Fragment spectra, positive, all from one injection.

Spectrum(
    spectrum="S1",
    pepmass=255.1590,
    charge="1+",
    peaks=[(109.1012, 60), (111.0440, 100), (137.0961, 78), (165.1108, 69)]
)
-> Best ion formula, uncertain: C14H23O4+. This scan alone may not settle the call. (p = 0.87) The spectrum may be mixed. It comes off at 1616 s. Collision energy 30.
Peaks: 109.1012 = C8H13+; 111.0440 = C6H7O2+; 137.0961 = C9H13O+; 165.1108 = C7H17O4+

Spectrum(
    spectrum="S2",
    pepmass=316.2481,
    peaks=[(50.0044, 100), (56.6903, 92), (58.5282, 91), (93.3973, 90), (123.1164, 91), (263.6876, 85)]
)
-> Composition C17H34NO4+; not identified further. This scan alone may not settle the call. Much of the strong signal is not assigned to this ion. The spectrum may be mixed. It comes off at 1616 s. Collision energy 30.

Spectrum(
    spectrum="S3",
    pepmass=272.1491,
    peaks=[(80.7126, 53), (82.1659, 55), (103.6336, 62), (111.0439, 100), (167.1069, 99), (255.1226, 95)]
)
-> Best ion formula, uncertain: C13H22NO5+. (p = 0.55). It comes off at 1616 s. Collision energy 30.
Peaks: 111.0439 = C6H7O2+; 167.1069 = C10H15O2+; 255.1226 = C13H19O5+

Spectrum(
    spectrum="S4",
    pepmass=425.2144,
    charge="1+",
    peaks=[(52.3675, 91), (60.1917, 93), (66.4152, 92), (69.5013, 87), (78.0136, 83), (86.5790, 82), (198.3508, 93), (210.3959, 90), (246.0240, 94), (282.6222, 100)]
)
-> Best ion formula, uncertain: C20H34NaO8+. This ion alone may not settle the call. Much of the strong signal is not assigned to this ion. It comes off at 1616 s. Collision energy 30.

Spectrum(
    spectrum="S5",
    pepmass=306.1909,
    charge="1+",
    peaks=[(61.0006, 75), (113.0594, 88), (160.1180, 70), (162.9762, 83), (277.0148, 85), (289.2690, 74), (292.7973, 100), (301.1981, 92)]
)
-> Best ion formula, uncertain: C14H28NO6+. This scan alone may not settle the call. Much of the strong signal is not assigned to this ion. It comes off at 1617 s. Collision energy 30.

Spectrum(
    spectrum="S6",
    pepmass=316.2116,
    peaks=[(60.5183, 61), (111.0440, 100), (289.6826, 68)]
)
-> Best ion formula, uncertain: C16H30NO5+. This scan alone may not settle the call. Much of the strong signal is not assigned to this ion. It comes off at 1617 s. Collision energy 30.

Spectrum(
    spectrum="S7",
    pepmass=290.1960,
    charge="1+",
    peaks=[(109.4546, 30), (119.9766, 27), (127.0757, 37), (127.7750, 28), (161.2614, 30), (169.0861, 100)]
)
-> Best ion formula, uncertain: C14H28NO5+. This scan alone may not settle the call. Much of the strong signal is not assigned to this ion. It comes off at 1617 s. Collision energy 30.

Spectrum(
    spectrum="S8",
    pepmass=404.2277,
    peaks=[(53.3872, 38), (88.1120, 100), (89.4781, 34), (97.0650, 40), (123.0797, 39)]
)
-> Best ion formula, uncertain: C19H34NO8+. This ion alone may not settle the call. (p = 0.85) The spectrum may be mixed. It comes off at 1617 s. Collision energy 30.
Peaks: 88.1120 = C5H14N+; 97.0650 = C6H9O+; 123.0797 = C8H11O+

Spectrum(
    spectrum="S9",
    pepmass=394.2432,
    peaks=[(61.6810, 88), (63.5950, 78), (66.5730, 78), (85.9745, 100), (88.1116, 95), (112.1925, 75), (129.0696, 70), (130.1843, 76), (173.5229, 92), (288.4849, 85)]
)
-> Best ion formula, uncertain: C18H36NO8+. This ion alone may not settle the call. Much of the strong signal is not assigned to this ion. It comes off at 1617 s. Collision energy 30.

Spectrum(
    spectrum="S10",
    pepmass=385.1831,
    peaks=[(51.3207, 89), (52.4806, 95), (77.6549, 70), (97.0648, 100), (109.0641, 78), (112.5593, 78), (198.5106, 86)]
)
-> Composition C17H30NaO8+; not identified further. This ion alone may not settle the call. Much of the strong signal is not assigned to this ion. The spectrum may be mixed. It comes off at 1617 s. Collision energy 30.

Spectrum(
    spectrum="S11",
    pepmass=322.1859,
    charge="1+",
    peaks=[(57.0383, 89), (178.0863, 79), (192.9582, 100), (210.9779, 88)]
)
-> Best ion formula, uncertain: C14H28NO7+. This scan alone may not settle the call. Much of the strong signal is not assigned to this ion. It comes off at 1617 s. Collision energy 30.

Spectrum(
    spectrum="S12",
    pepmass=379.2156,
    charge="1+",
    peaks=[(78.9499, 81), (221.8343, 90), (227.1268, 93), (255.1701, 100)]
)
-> Best ion formula, uncertain: C17H32NO8+. The selected precursor is its M+1 isotope peak. It comes off at 1617 s. Collision energy 30.

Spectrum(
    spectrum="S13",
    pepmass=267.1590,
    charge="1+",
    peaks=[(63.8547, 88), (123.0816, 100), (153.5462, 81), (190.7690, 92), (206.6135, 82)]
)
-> Best ion formula, uncertain: C15H23O4+. This scan alone may not settle the call. Much of the strong signal is not assigned to this ion. The spectrum may be mixed. It comes off at 1617 s. Collision energy 30.

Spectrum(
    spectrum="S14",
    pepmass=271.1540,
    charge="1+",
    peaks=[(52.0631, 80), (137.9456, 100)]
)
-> Best ion formula, uncertain: C14H23O5+. This ion alone may not settle the call. Much of the strong signal is not assigned to this ion. The spectrum may be mixed. It comes off at 1617 s. Collision energy 30.

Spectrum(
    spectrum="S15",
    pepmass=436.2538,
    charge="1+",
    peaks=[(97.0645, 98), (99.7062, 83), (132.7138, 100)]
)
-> Best ion formula, uncertain: C20H38NO9+. This scan alone may not settle the call. Much of the strong signal is not assigned to this ion. It comes off at 1618 s. Collision energy 30.

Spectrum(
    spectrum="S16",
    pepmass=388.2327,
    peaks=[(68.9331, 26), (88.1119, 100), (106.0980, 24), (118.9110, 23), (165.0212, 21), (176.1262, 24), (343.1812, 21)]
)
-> Best ion formula, uncertain: C19H34NO7+. This scan alone may not settle the call. The spectrum may be mixed. It comes off at 1618 s. Collision energy 30.

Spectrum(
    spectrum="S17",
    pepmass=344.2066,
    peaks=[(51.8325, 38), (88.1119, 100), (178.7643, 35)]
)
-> Best ion formula, uncertain: C17H30NO6+. This scan alone may not settle the call. (p = 0.85). It comes off at 1618 s. Collision energy 30.
Peaks: 88.1119 = C5H14N+

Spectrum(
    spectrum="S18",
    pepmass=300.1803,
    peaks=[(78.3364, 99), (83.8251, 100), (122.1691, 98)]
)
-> Composition C15H26NO5+; not identified further. This scan alone may not settle the call. Much of the strong signal is not assigned to this ion. It comes off at 1618 s. Collision energy 30.

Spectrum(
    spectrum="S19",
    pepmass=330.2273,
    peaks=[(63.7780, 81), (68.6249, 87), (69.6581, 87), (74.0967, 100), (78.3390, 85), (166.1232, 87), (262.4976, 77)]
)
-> Composition C17H32NO5+; not identified further. This scan alone may not settle the call. Much of the strong signal is not assigned to this ion. The spectrum may be mixed. It comes off at 1618 s. Collision energy 30.

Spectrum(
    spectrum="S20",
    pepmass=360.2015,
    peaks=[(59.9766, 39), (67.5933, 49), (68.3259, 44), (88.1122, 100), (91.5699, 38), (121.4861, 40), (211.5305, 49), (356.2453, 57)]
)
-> Best ion formula, uncertain: C17H30NO7+. This scan alone may not settle the call. Much of the strong signal is not assigned to this ion. The spectrum may be mixed. It comes off at 1618 s. Collision energy 30.

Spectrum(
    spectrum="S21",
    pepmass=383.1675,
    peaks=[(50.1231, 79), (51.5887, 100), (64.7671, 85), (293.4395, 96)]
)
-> Best ion formula, uncertain: C17H28NaO8+. This ion alone may not settle the call. Much of the strong signal is not assigned to this ion. The spectrum may be mixed. It comes off at 1619 s. Collision energy 30.

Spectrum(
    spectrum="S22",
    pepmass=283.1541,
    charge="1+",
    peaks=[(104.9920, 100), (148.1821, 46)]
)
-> Best ion formula, uncertain: C15H23O5+. This ion alone may not settle the call. Much of the strong signal is not assigned to this ion. The spectrum may be mixed. It comes off at 1619 s. Collision energy 30.

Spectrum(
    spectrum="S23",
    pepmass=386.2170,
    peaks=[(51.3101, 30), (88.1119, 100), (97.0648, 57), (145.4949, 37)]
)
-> Best ion formula, uncertain: C19H32NO7+. This scan alone may not settle the call. (p = 0.86) The spectrum may be mixed. It comes off at 1619 s. Collision energy 30.
Peaks: 88.1119 = C5H14N+; 97.0648 = C6H9O+

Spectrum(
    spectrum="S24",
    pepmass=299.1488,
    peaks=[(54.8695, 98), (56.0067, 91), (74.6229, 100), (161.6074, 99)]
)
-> Best ion formula, uncertain: C15H23O6+. This ion alone may not settle the call. Much of the strong signal is not assigned to this ion. It comes off at 1619 s. Collision energy 30.

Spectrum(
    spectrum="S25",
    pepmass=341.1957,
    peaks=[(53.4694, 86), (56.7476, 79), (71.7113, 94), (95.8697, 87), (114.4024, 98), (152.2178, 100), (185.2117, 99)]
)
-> Best ion formula, uncertain: C18H29O6+. This scan alone may not settle the call. Much of the strong signal is not assigned to this ion. It comes off at 1619 s. Collision energy 30.

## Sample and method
MS platform: Thermo Orbitrap ID-X Tribrid
Study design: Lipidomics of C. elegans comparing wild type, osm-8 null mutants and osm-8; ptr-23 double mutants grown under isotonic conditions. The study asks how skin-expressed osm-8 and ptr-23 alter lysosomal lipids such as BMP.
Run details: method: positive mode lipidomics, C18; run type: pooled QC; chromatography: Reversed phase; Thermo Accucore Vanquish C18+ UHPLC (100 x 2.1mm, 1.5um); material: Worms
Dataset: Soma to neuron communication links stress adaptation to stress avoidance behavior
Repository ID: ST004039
